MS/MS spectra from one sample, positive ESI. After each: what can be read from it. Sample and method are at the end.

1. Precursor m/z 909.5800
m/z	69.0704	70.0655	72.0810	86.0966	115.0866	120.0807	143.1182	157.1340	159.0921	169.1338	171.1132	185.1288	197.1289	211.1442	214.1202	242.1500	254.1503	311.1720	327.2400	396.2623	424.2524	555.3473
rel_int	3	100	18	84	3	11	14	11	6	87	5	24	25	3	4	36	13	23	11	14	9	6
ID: By mass alone: 159.0921 C10H11N2+, 157.1340 C8H17N2O+, 143.1182 C7H15N2O+, 86.0966 C5H12N+, 72.0810 C4H10N+, 70.0655 C4H8N+. Retention 201 s.

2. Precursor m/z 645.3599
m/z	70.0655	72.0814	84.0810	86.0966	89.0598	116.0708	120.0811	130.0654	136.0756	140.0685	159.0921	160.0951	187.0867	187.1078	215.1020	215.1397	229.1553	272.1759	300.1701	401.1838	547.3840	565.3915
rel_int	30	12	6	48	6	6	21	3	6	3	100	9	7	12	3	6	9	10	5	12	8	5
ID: By mass alone: 159.0921 C10H11N2+, 116.0708 C5H10NO2+, 89.0598 C4H9O2+, 86.0966 C5H12N+, 84.0810 C5H10N+, 72.0814 C4H10N+, 70.0655 C4H8N+. Retention 202 s.

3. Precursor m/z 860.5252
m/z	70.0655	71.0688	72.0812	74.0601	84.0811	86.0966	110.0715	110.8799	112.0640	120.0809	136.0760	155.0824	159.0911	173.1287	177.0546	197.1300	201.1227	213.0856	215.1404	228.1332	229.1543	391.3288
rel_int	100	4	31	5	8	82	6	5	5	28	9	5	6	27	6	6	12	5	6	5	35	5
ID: By mass alone: 159.0911 C10H11N2+, 136.0760 C8H10NO+, 86.0966 C5H12N+, 84.0811 C5H10N+, 74.0601 C3H8NO+, 72.0812 C4H10N+, 70.0655 C4H8N+. Retention 203 s.

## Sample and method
Organism or sample type: Mus musculus
Instrument: Q Exactive
Study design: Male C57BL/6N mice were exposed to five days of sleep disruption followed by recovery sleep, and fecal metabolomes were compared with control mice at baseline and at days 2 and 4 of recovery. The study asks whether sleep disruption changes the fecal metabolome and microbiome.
Material: feces
Method: C18 UHPLC, Q Exactive, positive mode
Strain: C57BL/6N
Data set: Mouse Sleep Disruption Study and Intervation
